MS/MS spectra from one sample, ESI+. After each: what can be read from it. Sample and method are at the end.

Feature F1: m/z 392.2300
92.1075 : 14%
95.0856 : 28% C7H11+
97.0646 : 52% C6H9O+
99.0439 : 68% C5H7O2+
101.0600 : 27% C5H9O2+
111.0437 : 28% C6H7O2+
111.0816 : 17%
113.0600 : 59% C6H9O2+
115.0754 : 35% C6H11O2+
123.0809 : 31% C8H11O+
127.0756 : 22% C7H11O2+
131.0682 : 20%
149.0234 : 100% C8H5O3+
150.0271 : 58%
157.0853 : 21% C8H13O3+
169.0862 : 25% C9H13O3+
204.0285 : 19%
256.7881 : 16%
277.7929 : 15%
338.0716 : 14%
What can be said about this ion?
Ion formula probably C18H34NO8+. A better scan would help confirm this. It comes off at 10.4 min.

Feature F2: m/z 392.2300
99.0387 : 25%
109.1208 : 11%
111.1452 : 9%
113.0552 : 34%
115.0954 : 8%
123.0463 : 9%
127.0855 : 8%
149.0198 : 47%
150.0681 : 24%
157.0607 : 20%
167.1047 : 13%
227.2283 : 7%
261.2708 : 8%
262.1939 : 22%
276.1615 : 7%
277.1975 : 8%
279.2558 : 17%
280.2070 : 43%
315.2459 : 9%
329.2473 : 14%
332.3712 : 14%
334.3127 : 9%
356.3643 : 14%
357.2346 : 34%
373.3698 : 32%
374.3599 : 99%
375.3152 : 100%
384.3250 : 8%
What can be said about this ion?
Ion formula probably C18H34NO8+. A better scan would help confirm this. It comes off at 10.4 min.

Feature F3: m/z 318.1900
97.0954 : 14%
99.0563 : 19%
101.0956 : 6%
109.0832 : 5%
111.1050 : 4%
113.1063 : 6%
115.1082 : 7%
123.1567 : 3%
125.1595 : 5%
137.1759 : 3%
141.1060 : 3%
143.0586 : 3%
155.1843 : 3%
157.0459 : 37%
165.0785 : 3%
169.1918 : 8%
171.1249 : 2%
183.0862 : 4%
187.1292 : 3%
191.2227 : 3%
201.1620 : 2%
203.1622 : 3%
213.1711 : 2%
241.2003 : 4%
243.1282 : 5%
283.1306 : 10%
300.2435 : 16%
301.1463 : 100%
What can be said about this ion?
The ion is C15H28NO6+. A better scan would help confirm this. Some main peaks are unassigned, so the spectrum may be mixed. It comes off at 10.5 min.

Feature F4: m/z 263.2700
104.9923 : 12%
109.1011 : 3%
121.1012 : 2%
123.0803 : 3%
132.1385 : 100% C7H18NO+
137.0964 : 3%
203.1072 : 2%
205.0856 : 2%
217.1220 : 2%
217.1595 : 3%
221.1172 : 2%
227.1433 : 2%
245.1172 : 3%
245.1539 : 6%
245.1911 : 2%
245.2271 : 7%
What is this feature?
Ion formula probably C14H35N2O2+. It comes off at 10.5 min.

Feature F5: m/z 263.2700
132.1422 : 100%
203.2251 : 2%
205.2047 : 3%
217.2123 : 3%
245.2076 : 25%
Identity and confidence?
Ion formula probably C14H35N2O2+. A better scan would help confirm this. Some main peaks are unassigned, so the spectrum may be mixed. It comes off at 10.5 min.

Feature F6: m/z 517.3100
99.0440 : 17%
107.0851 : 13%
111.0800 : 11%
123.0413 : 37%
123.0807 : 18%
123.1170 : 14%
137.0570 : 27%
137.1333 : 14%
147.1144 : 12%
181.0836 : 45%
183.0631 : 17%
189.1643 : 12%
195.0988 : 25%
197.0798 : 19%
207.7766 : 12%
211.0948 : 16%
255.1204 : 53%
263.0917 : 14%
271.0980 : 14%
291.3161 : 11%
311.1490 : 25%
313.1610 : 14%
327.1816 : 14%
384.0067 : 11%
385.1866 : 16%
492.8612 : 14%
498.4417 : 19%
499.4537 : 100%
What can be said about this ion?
Low-mass fragments fit 137.1333 C10H17+, 123.1170 C9H15+, 123.0807 C8H11O+, 107.0851 C8H11+. It comes off at 10.5 min.

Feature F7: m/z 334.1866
95.0859 : 24% C7H11+
97.0649 : 58% C6H9O+
99.0440 : 57% C5H7O2+
101.0597 : 33% C5H9O2+
109.0649 : 31% C7H9O+
111.0443 : 15% C6H7O2+
113.0598 : 36% C6H9O2+
115.0755 : 46% C6H11O2+
123.0807 : 27% C8H11O+
127.0764 : 16% C7H11O2+
131.0707 : 40% C6H11O3+
150.9729 : 13%
155.0636 : 13%
160.1828 : 15%
169.0867 : 54% C9H13O3+
185.0135 : 14%
214.9992 : 16%
215.1282 : 100% C11H19O4+
238.1040 : 12%
241.2755 : 19%
263.3111 : 15%
278.9907 : 15%
316.1913 : 16%
316.2170 : 18%
What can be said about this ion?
Ion formula probably C15H28NO7+. This spectrum alone may not be enough to confirm it. It comes off at 10.6 min.

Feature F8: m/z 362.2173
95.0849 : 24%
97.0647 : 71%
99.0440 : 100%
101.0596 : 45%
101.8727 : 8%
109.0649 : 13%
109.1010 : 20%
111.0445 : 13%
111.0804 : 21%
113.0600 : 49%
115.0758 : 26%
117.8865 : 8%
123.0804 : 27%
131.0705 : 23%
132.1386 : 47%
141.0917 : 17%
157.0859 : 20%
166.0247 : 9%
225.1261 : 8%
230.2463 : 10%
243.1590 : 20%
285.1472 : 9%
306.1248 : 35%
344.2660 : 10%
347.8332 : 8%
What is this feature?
Ranked ion formulas (unconfirmed): C17H32NO7+ 0.76. Assuming C17H32NO7+: main product ions: 243.1590 C13H23O4+, 157.0859 C8H13O3+, 141.0917 C8H13O2+, 131.0705 C6H11O3+, 123.0804 C8H11O+, 115.0758 C6H11O2+, 113.0600 C6H9O2+, 111.0804 C7H11O+, 111.0445 C6H7O2+, 109.1010 C8H13+, 109.0649 C7H9O+, 101.0596 C5H9O2+, 99.0440 C5H7O2+, 97.0647 C6H9O+, 95.0849 C7H11+. It comes off at 10.6 min.

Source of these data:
Organism or sample type: Homo sapiens
Mass spectrometer: LTQ Velos ETD
Material: blood plasma
Method: LC-MS/MS lipidomics, positive mode
Data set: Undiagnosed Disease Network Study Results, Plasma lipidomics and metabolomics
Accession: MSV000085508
